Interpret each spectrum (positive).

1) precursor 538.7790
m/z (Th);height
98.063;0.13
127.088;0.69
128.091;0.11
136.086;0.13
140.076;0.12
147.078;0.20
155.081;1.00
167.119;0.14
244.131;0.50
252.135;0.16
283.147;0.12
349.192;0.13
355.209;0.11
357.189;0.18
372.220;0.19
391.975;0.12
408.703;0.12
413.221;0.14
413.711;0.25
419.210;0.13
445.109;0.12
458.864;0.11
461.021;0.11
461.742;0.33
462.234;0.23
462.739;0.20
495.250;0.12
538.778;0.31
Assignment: Formula: undetermined. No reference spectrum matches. RT 2.0 min.

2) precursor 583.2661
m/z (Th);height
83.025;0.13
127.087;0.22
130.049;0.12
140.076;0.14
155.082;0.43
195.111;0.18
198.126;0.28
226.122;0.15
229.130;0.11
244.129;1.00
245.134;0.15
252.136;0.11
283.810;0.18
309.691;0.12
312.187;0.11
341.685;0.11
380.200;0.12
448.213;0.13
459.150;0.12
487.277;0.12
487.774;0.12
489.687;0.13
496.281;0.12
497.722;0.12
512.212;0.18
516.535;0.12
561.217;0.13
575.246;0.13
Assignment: Small ions: 127.087 C6H11N2O+, 83.025 C3H3N2O+. Formula: undetermined. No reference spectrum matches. RT 2.6 min.

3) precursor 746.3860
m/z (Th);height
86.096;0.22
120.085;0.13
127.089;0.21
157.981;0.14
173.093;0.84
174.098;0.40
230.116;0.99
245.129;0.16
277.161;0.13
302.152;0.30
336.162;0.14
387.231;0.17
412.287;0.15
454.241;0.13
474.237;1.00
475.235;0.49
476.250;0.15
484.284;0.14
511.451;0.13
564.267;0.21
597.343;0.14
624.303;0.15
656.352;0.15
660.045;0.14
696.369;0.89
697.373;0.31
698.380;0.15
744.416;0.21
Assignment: Neutral losses: CH4S to 698.380. Small ions: 86.096 C5H12N+. Commonly read as 86.096 (leucine or isoleucine immonium), though other structures fit. Formula: undetermined. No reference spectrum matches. RT 4.1 min.

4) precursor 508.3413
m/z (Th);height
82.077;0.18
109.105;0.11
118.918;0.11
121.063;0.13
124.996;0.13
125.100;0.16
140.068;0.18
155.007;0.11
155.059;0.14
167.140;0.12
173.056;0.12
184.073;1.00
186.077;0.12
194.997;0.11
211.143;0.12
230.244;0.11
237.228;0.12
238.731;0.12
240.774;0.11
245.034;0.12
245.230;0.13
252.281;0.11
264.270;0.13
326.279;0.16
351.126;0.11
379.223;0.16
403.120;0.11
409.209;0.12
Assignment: Ion formula probably C25H51NO7P+. RT 6.6 min.

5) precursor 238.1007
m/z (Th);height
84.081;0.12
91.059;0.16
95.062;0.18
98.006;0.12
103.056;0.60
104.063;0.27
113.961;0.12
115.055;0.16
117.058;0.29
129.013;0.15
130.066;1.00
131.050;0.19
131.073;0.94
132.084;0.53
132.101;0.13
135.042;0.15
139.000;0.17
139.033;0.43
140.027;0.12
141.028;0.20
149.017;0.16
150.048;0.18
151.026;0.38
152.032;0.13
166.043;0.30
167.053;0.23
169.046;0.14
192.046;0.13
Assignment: Ion formula probably C13H17ClNO+. Some main peaks are unassigned, so the spectrum may be mixed. RT 3.5 min.

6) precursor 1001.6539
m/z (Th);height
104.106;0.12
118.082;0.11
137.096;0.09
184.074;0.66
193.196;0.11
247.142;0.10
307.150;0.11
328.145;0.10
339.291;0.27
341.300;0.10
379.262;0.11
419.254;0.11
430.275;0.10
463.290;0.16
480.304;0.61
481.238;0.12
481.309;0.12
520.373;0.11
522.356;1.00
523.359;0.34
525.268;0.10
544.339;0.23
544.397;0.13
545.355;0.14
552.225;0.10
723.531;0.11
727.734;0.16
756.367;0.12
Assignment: Small ions: 137.096 C9H13O+, 104.106 C5H14NO+. Formula: undetermined. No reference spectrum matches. RT 6.9 min.

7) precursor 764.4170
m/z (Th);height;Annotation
101.071;0.12;C4H9N2O+
155.083;0.14;
166.067;0.12;
185.172;0.14;
195.114;0.21;
195.143;0.13;
249.124;0.11;
279.184;0.12;
298.176;0.12;
305.091;0.12;
310.175;0.19;
343.119;0.12;
358.208;0.12;
388.221;0.15;
407.229;0.26;
408.245;0.12;
427.319;0.11;
503.231;0.11;C19H36N4NaO10+
504.278;0.42;
504.395;0.11;
505.288;0.13;
576.273;0.13;
585.307;0.15;
591.256;0.12;
600.826;0.12;
602.806;0.15;
676.865;0.12;
764.417;1.00;C34H59N7NaO11+ precursor
Assignment: Ion formula probably C34H59N7NaO11+. Another ion of the same compound would help confirm this. RT 3.8 min.

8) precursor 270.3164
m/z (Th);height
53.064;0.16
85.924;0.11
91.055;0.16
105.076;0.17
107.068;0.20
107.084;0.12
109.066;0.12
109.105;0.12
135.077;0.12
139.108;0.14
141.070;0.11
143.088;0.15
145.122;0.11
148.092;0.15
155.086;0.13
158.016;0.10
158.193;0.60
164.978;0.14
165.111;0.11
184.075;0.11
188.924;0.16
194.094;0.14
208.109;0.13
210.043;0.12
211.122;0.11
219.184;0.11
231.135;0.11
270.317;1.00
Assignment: Formula: undetermined. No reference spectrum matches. RT 6.6 min.

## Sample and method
Organism listed for the study: Pseudomonas aeruginosa group
Instrument: maXis
Material: sputum (uncultured)
Health: cystic fibrosis
Data set: WinCF pH Experiments
Keywords: cystic fibrosis
